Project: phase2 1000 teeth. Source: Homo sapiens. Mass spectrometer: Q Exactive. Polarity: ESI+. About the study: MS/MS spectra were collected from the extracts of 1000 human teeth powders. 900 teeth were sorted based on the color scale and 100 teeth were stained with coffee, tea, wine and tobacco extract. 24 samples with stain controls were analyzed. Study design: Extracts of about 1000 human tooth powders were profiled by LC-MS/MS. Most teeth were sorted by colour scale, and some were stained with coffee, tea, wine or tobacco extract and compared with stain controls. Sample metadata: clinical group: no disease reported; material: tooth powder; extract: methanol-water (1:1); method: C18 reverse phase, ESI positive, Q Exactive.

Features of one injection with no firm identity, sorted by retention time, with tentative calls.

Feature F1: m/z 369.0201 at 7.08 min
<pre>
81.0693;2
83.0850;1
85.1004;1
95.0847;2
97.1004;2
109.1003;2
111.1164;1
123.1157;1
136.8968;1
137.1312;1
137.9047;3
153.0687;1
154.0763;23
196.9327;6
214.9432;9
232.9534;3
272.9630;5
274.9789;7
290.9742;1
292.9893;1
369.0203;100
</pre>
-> Likely inorganic or metal-containing ion.

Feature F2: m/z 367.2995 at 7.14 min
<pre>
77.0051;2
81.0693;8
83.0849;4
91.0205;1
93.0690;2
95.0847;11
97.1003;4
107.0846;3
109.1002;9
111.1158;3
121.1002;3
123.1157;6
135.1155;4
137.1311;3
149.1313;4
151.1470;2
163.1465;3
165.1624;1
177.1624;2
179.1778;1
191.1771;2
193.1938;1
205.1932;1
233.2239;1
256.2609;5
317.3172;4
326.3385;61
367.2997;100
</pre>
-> Fragments with one fitting formula: 163.1465 C12H19+, 149.1313 C11H17+, 137.1311 C10H17+, 135.1155 C10H15+, 123.1157 C9H15+, 121.1002 C9H13+, 109.1002 C8H13+, 97.1003 C7H13+, 95.0847 C7H11+, 83.0849 C6H11+, 81.0693 C6H9+. No formula scored well. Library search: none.

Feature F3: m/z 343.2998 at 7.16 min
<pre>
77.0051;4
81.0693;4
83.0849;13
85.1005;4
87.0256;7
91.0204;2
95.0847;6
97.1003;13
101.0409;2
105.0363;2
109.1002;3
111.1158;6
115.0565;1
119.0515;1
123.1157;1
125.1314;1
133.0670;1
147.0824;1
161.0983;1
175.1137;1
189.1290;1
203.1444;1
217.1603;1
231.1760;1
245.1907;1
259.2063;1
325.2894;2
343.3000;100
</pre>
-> Precursor loses H2O to 325.2894. Formula candidates: C21H43OS+ (100% of fragment height). Top candidate: [M+H]+ of C21H42OS. Under C21H43OS+: fragment formulas: 325.2894 C21H41S+, 259.2063 C15H31OS+, 245.1907 C14H29OS+, 231.1760 C13H27OS+, 217.1603 C12H25OS+, 203.1444 C11H23OS+, 189.1290 C10H21OS+, 175.1137 C9H19OS+, 161.0983 C8H17OS+, 147.0824 C7H15OS+, 133.0670 C6H13OS+, 125.1314 C9H17+, 123.1157 C9H15+, 119.0515 C5H11OS+, 115.0565 C6H11S+, 111.1158 C8H15+, 109.1002 C8H13+, 105.0363 C4H9OS+, 101.0409 C5H9S+, 97.1003 C7H13+, 95.0847 C7H11+, 91.0204 C3H7OS+, 87.0256 C4H7S+, 85.1005 C6H13+, 83.0849 C6H11+, 81.0693 C6H9+, 77.0051 C2H5OS+. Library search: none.

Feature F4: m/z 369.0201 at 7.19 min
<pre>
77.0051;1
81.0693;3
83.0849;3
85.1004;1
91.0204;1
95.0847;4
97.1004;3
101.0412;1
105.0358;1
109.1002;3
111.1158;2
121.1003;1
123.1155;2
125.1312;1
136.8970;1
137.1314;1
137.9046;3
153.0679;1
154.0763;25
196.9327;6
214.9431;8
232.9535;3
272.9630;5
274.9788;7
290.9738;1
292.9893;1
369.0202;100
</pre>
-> Likely inorganic or metal-containing ion.

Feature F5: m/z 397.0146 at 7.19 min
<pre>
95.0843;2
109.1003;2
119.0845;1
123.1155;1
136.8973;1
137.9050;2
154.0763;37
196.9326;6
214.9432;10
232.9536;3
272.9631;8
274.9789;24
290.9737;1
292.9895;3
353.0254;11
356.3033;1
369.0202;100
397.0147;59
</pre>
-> Precursor loses CO to 369.0202, CO2 to 353.0254. Formula candidates: C19H14BrN2O3+ (90% of fragment height). Top candidate: [M+H]+ of C19H13BrN2O3. Under C19H14BrN2O3+: peaks explained: 369.0202 C18H14BrN2O2+, 353.0254 C18H14BrN2O+, 274.9789 C12H8BrN2O+, 272.9631 C12H6BrN2O+, 214.9432 C6H4BrN2O2+. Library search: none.

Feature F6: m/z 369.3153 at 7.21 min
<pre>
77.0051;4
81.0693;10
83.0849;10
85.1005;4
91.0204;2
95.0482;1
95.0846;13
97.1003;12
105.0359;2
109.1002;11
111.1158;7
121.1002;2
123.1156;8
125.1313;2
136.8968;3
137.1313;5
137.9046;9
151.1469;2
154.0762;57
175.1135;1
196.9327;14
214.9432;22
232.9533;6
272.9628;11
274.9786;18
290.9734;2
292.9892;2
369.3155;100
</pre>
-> Fragments with one fitting formula: 137.1313 C10H17+, 123.1156 C9H15+, 111.1158 C8H15+, 109.1002 C8H13+, 97.1003 C7H13+, 95.0846 C7H11+, 85.1005 C6H13+, 83.0849 C6H11+, 81.0693 C6H9+. No formula scored well. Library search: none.

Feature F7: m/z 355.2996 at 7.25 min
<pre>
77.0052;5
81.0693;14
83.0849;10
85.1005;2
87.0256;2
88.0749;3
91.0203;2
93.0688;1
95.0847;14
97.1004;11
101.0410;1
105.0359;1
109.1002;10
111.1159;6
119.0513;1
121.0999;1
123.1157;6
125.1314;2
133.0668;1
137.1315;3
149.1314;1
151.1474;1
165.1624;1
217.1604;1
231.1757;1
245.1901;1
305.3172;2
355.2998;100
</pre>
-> Fragments with one fitting formula: 165.1624 C12H21+, 137.1315 C10H17+, 125.1314 C9H17+, 123.1157 C9H15+, 121.0999 C9H13+, 111.1159 C8H15+, 109.1002 C8H13+, 97.1004 C7H13+, 95.0847 C7H11+, 93.0688 C7H9+, 88.0749 C4H10NO+, 85.1005 C6H13+, 83.0849 C6H11+, 81.0693 C6H9+. No formula scored well. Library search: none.

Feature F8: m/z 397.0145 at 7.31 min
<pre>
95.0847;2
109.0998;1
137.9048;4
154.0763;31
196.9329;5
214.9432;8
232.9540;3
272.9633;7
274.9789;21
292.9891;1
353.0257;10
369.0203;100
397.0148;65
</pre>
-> Precursor loses CO to 369.0203, CO2 to 353.0257. Formula candidates: C19H14BrN2O3+ (95% of fragment height). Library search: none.

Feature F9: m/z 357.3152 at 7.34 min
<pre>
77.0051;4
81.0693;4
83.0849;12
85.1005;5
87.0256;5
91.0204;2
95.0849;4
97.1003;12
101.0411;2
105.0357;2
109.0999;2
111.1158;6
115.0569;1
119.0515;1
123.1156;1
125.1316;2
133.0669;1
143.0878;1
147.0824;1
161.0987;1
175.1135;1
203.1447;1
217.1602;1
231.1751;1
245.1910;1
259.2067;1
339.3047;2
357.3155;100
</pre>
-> Ion formula probably C22H45OS+.
Peaks:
77.0051: C2H5OS+
81.0693: C6H9+
83.0849: C6H11+
85.1005: C6H13+
87.0256: C4H7S+
91.0204: C3H7OS+
95.0849: C7H11+
97.1003: C7H13+
101.0411: C5H9S+
105.0357: C4H9OS+
109.0999: C8H13+
111.1158: C8H15+
115.0569: C6H11S+
119.0515: C5H11OS+
123.1156: C9H15+
125.1316: C9H17+
133.0669: C6H13OS+
143.0878: C8H15S+
147.0824: C7H15OS+
161.0987: C8H17OS+
175.1135: C9H19OS+
203.1447: C11H23OS+
217.1602: C12H25OS+
231.1751: C13H27OS+
245.1910: C14H29OS+
259.2067: C15H31OS+ (C7H14 lost)
339.3047: C22H43S+ (H2O lost)
357.3155: C22H45OS+ precursor

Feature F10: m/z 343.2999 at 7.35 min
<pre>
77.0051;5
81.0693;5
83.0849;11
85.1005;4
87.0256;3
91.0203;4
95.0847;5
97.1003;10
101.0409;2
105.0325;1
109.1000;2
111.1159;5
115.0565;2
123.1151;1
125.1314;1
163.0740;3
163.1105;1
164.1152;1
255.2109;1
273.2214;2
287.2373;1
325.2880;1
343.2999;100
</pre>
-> Fragments with one fitting formula: 163.1105 C11H15O+, 125.1314 C9H17+, 111.1159 C8H15+, 109.1000 C8H13+, 97.1003 C7H13+, 95.0847 C7H11+, 85.1005 C6H13+, 83.0849 C6H11+, 81.0693 C6H9+. Formula candidates: C21H43OS+ (90% of fragment height). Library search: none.

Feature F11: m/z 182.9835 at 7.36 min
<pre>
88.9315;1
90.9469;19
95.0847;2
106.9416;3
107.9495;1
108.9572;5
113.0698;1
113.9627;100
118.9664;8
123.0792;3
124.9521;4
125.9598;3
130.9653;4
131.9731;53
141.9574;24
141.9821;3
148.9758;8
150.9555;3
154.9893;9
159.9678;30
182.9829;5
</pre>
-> Likely inorganic or metal-containing ion.

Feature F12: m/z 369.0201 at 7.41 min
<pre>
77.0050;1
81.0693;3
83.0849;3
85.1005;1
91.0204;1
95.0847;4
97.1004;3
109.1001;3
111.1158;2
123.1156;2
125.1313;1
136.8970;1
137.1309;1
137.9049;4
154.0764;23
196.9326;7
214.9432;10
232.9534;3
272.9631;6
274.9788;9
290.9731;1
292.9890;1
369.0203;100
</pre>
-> Likely inorganic or metal-containing ion.

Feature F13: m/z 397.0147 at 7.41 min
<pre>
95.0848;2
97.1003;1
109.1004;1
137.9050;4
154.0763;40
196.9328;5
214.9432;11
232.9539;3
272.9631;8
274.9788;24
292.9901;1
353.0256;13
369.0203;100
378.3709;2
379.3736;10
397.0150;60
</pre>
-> Precursor loses CO to 369.0203, CO2 to 353.0256. Formula candidates: C19H14BrN2O3+ (86% of fragment height). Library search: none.

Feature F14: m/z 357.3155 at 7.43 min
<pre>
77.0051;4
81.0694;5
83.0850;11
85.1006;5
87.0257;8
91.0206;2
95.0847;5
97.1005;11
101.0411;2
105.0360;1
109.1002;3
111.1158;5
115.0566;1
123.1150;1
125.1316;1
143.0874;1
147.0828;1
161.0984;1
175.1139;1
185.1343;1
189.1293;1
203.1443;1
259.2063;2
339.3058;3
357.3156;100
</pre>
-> Ion formula probably C22H45OS+.
Peaks:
77.0051: C2H5OS+
81.0694: C6H9+
83.0850: C6H11+
85.1006: C6H13+
87.0257: C4H7S+
91.0206: C3H7OS+
95.0847: C7H11+
97.1005: C7H13+
101.0411: C5H9S+
105.0360: C4H9OS+
109.1002: C8H13+
111.1158: C8H15+
115.0566: C6H11S+
123.1150: C9H15+
125.1316: C9H17+
143.0874: C8H15S+
147.0828: C7H15OS+
161.0984: C8H17OS+
175.1139: C9H19OS+
185.1343: C11H21S+
189.1293: C10H21OS+
203.1443: C11H23OS+
259.2063: C15H31OS+ (C7H14 lost)
339.3058: C22H43S+ (H2O lost)
357.3156: C22H45OS+ precursor

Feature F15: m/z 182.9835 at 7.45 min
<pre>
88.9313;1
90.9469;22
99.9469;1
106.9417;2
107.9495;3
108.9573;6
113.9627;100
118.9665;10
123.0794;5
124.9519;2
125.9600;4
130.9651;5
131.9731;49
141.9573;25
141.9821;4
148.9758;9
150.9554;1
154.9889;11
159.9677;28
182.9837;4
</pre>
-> Likely inorganic or metal-containing ion.

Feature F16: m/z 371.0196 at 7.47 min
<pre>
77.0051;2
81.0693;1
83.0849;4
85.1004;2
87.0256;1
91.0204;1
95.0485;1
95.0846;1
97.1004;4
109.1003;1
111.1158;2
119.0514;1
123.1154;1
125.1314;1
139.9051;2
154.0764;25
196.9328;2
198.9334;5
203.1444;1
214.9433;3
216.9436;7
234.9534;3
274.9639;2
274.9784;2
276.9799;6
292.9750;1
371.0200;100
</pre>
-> Likely inorganic or metal-containing ion.

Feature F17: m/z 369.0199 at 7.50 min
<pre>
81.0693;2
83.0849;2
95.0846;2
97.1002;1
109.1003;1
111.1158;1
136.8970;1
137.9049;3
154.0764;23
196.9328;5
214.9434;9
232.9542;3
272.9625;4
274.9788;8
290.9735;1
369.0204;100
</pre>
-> Likely inorganic or metal-containing ion.

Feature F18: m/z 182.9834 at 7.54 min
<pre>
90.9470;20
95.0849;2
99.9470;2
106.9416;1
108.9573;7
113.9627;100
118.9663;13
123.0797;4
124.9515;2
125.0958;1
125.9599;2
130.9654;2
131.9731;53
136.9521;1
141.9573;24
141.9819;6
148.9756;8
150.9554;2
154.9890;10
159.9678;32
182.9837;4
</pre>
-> Likely inorganic or metal-containing ion.

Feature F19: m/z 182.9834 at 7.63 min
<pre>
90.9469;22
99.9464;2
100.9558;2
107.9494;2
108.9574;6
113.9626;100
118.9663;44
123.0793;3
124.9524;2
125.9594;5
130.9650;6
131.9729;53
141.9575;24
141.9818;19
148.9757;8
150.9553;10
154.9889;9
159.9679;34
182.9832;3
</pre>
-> Probably not a sample metabolite as such: iron adduct ion, FeC5H7N2O2+. This scan alone may not settle the call.
